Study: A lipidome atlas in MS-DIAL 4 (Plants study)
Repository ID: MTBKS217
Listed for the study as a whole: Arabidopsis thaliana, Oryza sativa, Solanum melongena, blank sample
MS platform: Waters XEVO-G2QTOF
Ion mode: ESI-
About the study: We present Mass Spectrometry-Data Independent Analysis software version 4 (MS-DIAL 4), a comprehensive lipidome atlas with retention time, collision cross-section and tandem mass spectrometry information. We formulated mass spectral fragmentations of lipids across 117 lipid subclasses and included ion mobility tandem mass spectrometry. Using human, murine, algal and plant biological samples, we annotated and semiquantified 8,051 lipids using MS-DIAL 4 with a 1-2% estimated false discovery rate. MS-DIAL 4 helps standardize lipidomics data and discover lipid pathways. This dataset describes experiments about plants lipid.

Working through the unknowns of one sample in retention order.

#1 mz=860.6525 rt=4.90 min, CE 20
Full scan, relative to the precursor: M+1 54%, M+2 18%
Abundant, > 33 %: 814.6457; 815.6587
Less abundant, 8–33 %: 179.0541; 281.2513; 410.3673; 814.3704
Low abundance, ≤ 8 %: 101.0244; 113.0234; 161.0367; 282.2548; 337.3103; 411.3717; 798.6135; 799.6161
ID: The ion is C47H90NO12-. This scan alone may not settle the call.

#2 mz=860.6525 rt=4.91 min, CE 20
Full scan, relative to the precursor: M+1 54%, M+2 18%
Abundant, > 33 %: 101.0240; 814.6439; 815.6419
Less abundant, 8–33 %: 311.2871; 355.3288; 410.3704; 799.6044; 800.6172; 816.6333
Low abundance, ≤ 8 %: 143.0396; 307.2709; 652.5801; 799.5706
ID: The ion is C47H90NO12-.

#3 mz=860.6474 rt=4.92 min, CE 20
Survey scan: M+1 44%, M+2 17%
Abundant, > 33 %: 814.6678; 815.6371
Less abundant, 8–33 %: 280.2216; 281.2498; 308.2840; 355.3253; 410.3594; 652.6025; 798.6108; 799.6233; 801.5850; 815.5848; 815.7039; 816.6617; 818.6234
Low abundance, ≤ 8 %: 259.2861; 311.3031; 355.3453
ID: The ion is C47H90NO12-. This scan alone may not settle the call. Some main peaks are unassigned, so the spectrum may be mixed.

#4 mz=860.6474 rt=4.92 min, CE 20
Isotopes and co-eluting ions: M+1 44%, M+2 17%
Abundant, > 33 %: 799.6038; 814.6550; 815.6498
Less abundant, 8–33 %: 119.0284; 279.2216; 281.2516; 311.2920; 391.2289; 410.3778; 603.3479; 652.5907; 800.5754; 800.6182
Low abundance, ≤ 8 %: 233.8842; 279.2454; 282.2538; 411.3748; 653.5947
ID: Best ion formula, uncertain: C47H90NO12-. This scan alone may not settle the call.

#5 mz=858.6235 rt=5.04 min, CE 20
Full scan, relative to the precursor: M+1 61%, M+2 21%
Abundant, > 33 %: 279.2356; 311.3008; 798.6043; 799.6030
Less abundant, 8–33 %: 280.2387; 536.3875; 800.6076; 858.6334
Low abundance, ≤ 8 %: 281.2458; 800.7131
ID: The ion is C47H89NO10P-. This scan alone may not settle the call.

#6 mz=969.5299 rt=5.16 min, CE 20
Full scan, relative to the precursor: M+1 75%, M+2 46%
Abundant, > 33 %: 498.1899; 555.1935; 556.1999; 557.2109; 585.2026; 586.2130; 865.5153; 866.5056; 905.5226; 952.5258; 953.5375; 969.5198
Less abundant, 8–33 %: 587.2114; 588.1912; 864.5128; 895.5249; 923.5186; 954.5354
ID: Mass differences fit CH2O2 to 923.5186, C2H2O3 to 895.5249. No confident formula. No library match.

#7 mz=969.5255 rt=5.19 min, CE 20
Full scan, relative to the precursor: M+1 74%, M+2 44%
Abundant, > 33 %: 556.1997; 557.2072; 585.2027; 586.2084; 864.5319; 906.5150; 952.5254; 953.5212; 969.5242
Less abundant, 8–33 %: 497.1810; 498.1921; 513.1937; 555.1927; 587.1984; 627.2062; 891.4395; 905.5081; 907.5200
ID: Mass differences fit CH2O2 + H2O to 905.5081. No confident formula. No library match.

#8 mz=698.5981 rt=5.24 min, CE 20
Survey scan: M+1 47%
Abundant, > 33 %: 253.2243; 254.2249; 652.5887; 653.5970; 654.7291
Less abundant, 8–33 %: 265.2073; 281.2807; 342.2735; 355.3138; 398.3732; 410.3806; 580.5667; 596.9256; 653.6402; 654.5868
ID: The ion is C41H80NO7-.

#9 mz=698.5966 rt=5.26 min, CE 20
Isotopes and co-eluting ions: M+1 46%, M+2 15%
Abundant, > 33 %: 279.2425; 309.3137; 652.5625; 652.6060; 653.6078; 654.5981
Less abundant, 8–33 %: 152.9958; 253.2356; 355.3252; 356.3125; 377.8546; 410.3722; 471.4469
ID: Best ion formula, uncertain: C41H80NO7-. This scan alone may not settle the call.

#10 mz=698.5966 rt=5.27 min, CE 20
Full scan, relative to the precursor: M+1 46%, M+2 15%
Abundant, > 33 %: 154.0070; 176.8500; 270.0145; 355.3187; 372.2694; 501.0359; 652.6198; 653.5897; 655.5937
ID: Best ion formula, uncertain: C41H80NO7-. This scan alone may not settle the call. Some main peaks are unassigned, so the spectrum may be mixed.

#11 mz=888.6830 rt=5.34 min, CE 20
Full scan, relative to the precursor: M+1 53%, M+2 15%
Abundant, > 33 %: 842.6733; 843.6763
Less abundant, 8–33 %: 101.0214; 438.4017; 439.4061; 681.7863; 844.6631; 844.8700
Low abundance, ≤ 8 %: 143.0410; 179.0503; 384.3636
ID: The ion is C49H94NO12-. This scan alone may not settle the call.

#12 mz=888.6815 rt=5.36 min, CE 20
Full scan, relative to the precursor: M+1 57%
Abundant, > 33 %: 842.6744 [C48H92NO10- (CH2O2 lost)]; 843.6811
Less abundant, 8–33 %: 438.3991; 439.3976
Low abundance, ≤ 8 %: 113.0259; 337.3572; 383.3547 [C24H47O3-]; 844.6891 [C48H94NO10- (CO2 lost)]
ID: The ion is C49H94NO12-. Class: Sphingolipids. This scan alone may not settle the call.

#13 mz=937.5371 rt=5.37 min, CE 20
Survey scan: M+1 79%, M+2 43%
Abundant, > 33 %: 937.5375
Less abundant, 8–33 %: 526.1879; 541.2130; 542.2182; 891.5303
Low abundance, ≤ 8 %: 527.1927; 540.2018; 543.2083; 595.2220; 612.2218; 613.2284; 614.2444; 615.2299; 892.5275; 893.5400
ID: Mass differences fit CO2 to 893.5400, CH2O2 to 891.5303. No confident formula. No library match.

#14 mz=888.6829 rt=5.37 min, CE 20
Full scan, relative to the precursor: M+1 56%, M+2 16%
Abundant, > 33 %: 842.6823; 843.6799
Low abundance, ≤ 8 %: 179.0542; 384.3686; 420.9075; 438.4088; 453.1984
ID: The ion is C49H94NO12-.

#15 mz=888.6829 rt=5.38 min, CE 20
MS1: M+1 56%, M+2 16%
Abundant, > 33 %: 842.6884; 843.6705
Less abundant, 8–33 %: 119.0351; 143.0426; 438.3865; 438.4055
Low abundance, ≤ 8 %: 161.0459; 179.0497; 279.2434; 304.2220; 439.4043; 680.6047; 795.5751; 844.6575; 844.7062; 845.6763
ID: The ion is C49H94NO12-.

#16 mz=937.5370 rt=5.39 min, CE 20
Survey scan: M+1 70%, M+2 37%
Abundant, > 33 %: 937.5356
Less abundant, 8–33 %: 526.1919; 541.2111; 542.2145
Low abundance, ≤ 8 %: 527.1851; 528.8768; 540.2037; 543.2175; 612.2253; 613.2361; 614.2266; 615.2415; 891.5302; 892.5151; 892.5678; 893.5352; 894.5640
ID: Mass differences fit CH3NO to 892.5151, CH2O2 to 891.5302. No confident formula. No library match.

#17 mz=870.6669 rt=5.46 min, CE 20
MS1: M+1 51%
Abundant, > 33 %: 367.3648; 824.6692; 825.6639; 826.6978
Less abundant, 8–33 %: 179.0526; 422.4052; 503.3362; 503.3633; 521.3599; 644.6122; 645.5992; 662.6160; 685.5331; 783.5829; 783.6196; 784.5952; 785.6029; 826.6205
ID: The ion is C49H92NO11-. This scan alone may not settle the call.

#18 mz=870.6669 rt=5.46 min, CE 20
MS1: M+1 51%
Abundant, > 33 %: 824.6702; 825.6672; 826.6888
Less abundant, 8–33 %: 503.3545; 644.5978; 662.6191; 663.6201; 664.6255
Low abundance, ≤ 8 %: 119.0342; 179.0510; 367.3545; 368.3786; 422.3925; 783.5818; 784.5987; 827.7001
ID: The ion is C49H92NO11-. This scan alone may not settle the call.

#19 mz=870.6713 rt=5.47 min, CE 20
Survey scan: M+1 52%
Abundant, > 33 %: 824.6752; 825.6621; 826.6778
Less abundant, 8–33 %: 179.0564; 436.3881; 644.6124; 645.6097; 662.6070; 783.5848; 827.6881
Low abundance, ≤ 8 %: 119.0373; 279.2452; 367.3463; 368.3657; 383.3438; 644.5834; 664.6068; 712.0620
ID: Best ion formula, uncertain: C49H92NO11-.

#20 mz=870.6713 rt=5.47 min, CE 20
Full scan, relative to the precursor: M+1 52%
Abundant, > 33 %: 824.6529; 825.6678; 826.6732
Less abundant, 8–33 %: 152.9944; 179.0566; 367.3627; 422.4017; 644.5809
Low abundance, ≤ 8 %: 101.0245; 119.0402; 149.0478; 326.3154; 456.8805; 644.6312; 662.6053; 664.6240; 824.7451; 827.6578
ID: The ion is C49H92NO11-.

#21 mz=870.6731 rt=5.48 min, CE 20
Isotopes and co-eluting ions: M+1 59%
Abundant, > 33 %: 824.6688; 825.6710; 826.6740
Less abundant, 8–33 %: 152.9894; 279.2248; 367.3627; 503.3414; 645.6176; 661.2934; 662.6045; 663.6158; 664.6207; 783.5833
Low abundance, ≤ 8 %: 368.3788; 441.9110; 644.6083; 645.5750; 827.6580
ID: Best ion formula, uncertain: C49H92NO11-.

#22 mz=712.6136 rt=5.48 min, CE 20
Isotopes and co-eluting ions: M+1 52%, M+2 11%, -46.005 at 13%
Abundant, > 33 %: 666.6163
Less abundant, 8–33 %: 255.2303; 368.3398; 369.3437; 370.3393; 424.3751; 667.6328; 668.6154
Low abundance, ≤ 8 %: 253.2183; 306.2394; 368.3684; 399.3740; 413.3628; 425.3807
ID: The ion is C42H82NO7-. This scan alone may not settle the call.

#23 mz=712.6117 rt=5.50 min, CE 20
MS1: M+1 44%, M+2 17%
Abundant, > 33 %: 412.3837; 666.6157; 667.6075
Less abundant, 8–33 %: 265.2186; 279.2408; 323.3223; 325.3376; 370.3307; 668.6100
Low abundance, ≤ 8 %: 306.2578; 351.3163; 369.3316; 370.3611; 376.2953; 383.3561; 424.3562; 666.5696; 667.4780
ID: Best ion formula, uncertain: C42H82NO7-. This scan alone may not settle the call.

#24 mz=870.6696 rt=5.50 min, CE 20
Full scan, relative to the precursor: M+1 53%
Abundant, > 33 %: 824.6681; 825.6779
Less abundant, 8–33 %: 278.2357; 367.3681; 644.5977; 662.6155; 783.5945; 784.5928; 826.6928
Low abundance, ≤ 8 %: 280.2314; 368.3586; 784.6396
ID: Best ion formula, uncertain: C49H92NO11-. This scan alone may not settle the call.

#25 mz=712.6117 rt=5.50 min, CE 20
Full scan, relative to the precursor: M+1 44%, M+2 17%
Abundant, > 33 %: 277.2020 [C14H29O5-]; 369.3403 [C26H43N-•]; 666.6147; 667.6108
Less abundant, 8–33 %: 235.2128; 273.9099; 323.3348; 324.3687; 394.3883; 395.3638; 666.5830; 678.6164
ID: Best ion formula, uncertain: C42H82NO7-. Class: Sphingolipids.
